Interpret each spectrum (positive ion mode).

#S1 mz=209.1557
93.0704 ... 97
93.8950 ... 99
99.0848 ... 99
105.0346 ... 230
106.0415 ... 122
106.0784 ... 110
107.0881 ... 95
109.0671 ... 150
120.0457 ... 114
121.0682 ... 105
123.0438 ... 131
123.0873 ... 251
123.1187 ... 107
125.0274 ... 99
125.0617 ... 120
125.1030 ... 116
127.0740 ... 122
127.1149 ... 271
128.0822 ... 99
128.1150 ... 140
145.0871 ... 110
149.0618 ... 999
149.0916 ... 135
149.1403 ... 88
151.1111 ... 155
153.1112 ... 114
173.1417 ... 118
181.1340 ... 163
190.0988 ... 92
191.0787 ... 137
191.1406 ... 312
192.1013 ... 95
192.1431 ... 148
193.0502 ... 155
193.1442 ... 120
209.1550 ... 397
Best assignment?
Best ion formula, uncertain: C13H21O2+. Some main peaks are unassigned, so the spectrum may be mixed. Retention 2.9 min.

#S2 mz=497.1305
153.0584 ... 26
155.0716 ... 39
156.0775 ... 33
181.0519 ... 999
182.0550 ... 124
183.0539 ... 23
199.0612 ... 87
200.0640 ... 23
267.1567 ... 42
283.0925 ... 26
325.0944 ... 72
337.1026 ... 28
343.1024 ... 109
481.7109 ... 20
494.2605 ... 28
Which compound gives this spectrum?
C22H25O13+; most likely C22H24O13 as [M+H]+. No structure assigned. Class: Tannins. Retention 2.9 min.
Chance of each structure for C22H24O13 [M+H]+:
- COc1cc(C(=O)OCC2OC(Oc3ccc(O)c(C(=O)O)c3)C(O)C(O)C2O)cc(OC)c1O: 0.24
- other: 0.76
Peaks:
- 343.1024 = C15H19O9+
- 325.0944 = C15H17O8+
- 199.0612 = C9H11O5+
- 181.0519 = C9H9O4+

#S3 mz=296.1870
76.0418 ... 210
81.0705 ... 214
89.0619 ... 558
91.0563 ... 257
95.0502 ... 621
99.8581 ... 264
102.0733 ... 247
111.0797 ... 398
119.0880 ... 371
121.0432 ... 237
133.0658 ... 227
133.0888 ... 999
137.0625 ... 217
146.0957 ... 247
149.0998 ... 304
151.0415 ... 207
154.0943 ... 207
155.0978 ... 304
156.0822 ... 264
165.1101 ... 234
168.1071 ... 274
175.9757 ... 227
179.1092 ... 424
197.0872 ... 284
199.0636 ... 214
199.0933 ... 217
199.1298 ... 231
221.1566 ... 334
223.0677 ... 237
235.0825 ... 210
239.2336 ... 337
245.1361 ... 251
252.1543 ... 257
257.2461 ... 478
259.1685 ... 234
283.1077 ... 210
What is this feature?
Candidate ion formulas, none certain: C16H26NO4+, score 0.46. Mass differences fit C2H5NO2 to 221.1566. Low-mass fragments fit 89.0619 C4H9O2+. Retention 2.9 min.

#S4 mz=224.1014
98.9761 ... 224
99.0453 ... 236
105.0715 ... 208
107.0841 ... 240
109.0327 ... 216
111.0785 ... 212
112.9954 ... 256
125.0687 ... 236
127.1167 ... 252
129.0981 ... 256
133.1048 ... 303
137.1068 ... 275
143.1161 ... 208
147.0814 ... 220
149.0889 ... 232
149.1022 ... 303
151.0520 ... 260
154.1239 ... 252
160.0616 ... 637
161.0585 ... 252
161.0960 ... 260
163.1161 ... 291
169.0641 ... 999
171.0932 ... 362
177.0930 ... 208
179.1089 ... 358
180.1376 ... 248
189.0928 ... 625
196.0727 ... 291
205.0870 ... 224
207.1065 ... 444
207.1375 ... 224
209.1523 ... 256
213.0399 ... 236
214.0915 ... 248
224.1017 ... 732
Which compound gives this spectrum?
No annotation. Retention 3.0 min.

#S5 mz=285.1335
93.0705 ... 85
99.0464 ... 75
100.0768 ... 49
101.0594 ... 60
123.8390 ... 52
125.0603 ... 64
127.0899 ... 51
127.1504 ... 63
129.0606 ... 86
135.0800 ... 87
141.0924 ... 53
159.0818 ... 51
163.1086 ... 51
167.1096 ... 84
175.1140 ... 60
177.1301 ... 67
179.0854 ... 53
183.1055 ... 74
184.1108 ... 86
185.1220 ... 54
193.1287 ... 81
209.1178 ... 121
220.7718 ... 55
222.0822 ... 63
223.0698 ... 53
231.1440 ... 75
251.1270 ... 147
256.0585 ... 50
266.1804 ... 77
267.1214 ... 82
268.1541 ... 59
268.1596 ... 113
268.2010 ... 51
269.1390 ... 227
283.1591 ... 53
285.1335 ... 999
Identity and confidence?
Mass differences fit H2O to 267.1214. Low-mass fragments fit 127.1504 C9H19+, 99.0464 C5H7O2+. Retention 3.0 min.

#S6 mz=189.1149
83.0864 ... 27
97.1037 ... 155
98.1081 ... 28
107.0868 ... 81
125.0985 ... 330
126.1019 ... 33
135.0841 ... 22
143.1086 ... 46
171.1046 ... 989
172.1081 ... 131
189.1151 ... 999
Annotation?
Likely Azelaic acid, O=C(O)CCCCCCCC(=O)O (C9H16O4, [M+H]+). Class: Fatty Acyls. Retention 3.0 min.
Chance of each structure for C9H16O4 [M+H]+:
- Azelaic acid, O=C(O)CCCCCCCC(=O)O: 0.71
- other: 0.29
Peaks:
- 189.1151 = precursor
- 171.1046 = C9H15O3+ (H2O lost)
- 143.1086 = C8H15O2+ (CH2O2 lost)
- 125.0985 = C8H13O+ (CH2O2 + H2O lost)
- 107.0868 = C8H11+ (CH6O4 lost)
- 97.1037 = C7H13+ (C2H4O4 lost)

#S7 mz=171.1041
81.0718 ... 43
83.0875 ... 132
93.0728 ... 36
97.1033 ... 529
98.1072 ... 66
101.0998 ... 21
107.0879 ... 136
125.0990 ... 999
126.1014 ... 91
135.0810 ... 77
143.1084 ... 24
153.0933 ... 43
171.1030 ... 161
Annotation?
The ion is C9H15O3+. Retention 3.1 min.

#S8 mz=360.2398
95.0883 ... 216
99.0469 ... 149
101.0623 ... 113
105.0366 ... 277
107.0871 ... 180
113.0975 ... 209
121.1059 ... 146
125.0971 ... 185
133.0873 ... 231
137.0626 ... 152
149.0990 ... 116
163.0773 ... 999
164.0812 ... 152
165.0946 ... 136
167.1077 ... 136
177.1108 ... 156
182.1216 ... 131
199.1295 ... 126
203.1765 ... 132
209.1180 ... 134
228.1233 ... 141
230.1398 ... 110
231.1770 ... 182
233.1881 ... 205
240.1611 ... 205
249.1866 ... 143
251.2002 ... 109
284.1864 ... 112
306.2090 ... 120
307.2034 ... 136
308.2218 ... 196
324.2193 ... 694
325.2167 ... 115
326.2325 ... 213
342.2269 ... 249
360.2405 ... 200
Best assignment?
Candidate ion formulas, none certain: C18H34NO6+, score 0.82. The first would be C18H33NO6 as [M+H]+. If C18H34NO6+: fragment formulas: 342.2269 C18H32NO5+, 324.2193 C18H30NO4+, 306.2090 C18H28NO3+, 284.1864 C15H26NO4+, 251.2002 C16H27O2+, 249.1866 C16H25O2+, 240.1611 C13H22NO3+, 231.1770 C16H23O+, 230.1398 C11H20NO4+, 228.1233 C11H18NO4+, 167.1077 C10H15O2+, 163.0773 C10H11O2+, 149.0990 C10H13O+, 137.0626 C8H9O2+, 133.0873 C6H13O3+, 125.0971 C8H13O+, 113.0975 C7H13O+, 107.0871 C8H11+, 101.0623 C5H9O2+. Mass differences fit 2 H2O to 324.2193, 3 H2O to 306.2090. Retention 3.1 min.

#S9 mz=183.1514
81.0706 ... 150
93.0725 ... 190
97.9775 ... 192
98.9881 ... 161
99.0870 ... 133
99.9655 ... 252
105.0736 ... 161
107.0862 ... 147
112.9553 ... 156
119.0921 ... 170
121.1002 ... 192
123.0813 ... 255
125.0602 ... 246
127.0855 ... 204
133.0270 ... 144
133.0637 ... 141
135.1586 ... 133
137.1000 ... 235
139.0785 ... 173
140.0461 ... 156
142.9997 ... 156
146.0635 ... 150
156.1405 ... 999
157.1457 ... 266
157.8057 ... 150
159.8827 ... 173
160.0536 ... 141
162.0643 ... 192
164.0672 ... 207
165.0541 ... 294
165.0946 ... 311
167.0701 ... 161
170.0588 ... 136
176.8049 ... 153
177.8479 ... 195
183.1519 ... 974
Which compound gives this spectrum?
The ion is C10H19N2O+. This scan alone may not settle the call. Some main peaks are unassigned, so the spectrum may be mixed. Retention 3.2 min.

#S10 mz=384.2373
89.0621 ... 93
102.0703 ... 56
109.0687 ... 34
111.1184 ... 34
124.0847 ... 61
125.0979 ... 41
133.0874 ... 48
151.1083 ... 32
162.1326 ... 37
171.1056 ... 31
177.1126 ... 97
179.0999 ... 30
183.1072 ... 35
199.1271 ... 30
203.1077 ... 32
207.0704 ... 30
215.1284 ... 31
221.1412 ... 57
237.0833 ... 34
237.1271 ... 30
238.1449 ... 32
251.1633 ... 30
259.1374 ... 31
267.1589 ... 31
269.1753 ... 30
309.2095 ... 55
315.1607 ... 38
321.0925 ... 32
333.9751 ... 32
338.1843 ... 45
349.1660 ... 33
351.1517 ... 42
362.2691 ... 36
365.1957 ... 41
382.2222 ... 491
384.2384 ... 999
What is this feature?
Best ion formula, uncertain: C18H35NNaO6+. Another ion of the same compound would help confirm this. Retention 3.2 min.

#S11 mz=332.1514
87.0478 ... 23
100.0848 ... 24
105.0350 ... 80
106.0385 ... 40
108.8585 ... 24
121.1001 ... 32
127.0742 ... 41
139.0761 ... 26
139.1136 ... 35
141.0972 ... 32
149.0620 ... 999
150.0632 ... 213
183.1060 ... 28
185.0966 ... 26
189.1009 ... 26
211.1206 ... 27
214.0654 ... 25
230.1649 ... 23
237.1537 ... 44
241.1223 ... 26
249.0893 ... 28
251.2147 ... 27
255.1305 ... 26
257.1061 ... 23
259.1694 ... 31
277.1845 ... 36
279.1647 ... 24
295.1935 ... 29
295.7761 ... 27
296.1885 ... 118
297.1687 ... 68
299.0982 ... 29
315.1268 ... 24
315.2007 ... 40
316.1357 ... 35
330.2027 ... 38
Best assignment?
Best ion formula, uncertain: C18H22NO5+. Retention 3.2 min.
Peaks:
- 149.0620 = C9H9O2+
- 105.0350 = C7H5O+

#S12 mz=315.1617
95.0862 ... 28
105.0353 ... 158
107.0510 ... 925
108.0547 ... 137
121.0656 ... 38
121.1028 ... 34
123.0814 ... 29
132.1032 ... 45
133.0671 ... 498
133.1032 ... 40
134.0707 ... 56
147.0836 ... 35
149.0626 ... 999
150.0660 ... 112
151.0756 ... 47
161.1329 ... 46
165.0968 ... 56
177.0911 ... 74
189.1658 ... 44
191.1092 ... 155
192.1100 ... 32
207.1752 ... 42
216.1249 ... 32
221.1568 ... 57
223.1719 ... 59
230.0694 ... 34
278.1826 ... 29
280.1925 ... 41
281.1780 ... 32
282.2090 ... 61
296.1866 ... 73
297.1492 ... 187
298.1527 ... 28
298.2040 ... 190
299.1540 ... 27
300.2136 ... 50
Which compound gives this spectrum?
Likely Platyphyllonol, O=C(CCc1ccc(O)cc1)CC(O)CCc1ccc(O)cc1 or a close isomer (C19H22O4, [M+H]+). Class: Diarylheptanoids. Retention 3.2 min.
Chance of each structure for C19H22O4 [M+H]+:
- Platyphyllonol, O=C(CCc1ccc(O)cc1)CC(O)CCc1ccc(O)cc1: 0.17
- other: 0.83
Peaks:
- 297.1492 = C19H21O3+ (H2O lost)
- 191.1092 = C12H15O2+
- 177.0911 = C11H13O2+
- 161.1329 = C12H17+
- 151.0756 = C9H11O2+
- 149.0626 = C9H9O2+
- 133.0671 = C9H9O+
- 107.0510 = C7H7O+
- 105.0353 = C7H5O+

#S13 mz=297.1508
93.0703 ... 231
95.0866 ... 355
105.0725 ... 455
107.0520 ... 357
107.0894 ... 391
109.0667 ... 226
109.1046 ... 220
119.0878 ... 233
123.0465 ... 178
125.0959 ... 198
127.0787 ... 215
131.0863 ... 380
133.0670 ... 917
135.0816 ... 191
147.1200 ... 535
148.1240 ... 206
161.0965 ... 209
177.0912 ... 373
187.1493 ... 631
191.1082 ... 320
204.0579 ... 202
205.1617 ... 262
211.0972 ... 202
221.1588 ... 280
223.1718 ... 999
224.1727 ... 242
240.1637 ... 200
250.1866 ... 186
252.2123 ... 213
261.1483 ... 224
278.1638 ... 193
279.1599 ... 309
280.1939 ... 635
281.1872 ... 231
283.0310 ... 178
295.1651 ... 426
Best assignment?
Best ion formula, uncertain: C19H21O3+. This scan alone may not settle the call. Some main peaks are unassigned, so the spectrum may be mixed. Retention 3.2 min.

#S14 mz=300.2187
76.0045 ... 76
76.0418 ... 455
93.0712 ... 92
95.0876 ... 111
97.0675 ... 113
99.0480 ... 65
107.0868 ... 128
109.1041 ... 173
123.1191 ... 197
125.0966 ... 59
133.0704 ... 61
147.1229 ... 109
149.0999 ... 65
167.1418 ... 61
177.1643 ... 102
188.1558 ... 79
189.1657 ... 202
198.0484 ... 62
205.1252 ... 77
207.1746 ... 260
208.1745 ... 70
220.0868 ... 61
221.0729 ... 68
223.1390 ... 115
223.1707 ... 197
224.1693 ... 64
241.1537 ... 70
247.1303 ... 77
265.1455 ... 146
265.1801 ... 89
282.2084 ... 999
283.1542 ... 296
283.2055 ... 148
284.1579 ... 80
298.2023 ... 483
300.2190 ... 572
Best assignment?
Best ion formula, uncertain: C16H30NO4+. Retention 3.3 min.
Peaks:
- 300.2190 = precursor
- 282.2084 = C16H28NO3+ (H2O lost)
- 265.1801 = C16H25O3+ (H2O + NH3 lost)
- 223.1707 = C14H23O2+ (C2H7NO2 lost)
- 207.1746 = C14H23O+ (C2H7NO3 lost)
- 205.1252 = C13H17O2+ (C3H13NO2 lost)
- 189.1657 = C14H21+
- 177.1643 = C13H21+
- 125.0966 = C8H13O+
- 123.1191 = C9H15+
- 107.0868 = C8H11+
- 95.0876 = C7H11+
- 93.0712 = C7H9+
- 76.0045 = CH2NO3+

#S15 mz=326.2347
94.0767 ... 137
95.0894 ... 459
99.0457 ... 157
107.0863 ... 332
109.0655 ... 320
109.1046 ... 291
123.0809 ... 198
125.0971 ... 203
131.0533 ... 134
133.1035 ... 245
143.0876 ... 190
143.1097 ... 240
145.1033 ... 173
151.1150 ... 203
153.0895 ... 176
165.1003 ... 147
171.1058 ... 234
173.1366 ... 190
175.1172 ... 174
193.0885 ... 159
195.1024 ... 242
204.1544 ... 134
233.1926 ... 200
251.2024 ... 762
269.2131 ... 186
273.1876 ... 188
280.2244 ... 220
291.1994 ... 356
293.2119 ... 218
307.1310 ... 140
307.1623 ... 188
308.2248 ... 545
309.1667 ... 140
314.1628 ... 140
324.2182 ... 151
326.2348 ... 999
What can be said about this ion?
A weak lead: FA 16:2;O amide of glycine, C18H31NO4, [M+H]+. Retention 3.3 min.
Peaks:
- 326.2348 = precursor
- 308.2248 = C18H30NO3+ (H2O lost)
- 291.1994 = C18H27O3+ (H2O + NH3 lost)
- 273.1876 = C18H25O2+ (2 H2O + NH3 lost)
- 269.2131 = C16H29O3+ (C2H3NO lost)
- 251.2024 = C16H27O2+ (C2H5NO2 lost)
- 233.1926 = C16H25O+ (C2H7NO3 lost)
- 195.1024 = C11H15O3+
- 145.1033 = C11H13+
- 143.0876 = C11H11+
- 133.1035 = C10H13+
- 125.0971 = C8H13O+
- 123.0809 = C8H11O+
- 109.0655 = C7H9O+
- 107.0863 = C8H11+
- 99.0457 = C5H7O2+

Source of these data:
Species: Homo sapiens
Mass spectrometer: maXis
Preparation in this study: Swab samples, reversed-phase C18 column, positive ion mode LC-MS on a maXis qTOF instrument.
Study design: Skin and body-site metabolomes of human volunteers (surfers) sampled at several body sites. Each volunteer was swabbed at up to nine body sites, allowing comparison of metabolite profiles between body sites.
Method: C18 column, positive mode, maXis
Material: swab, ear
Title: Surferbiome Morocco
Tags: surferbiome, americangut
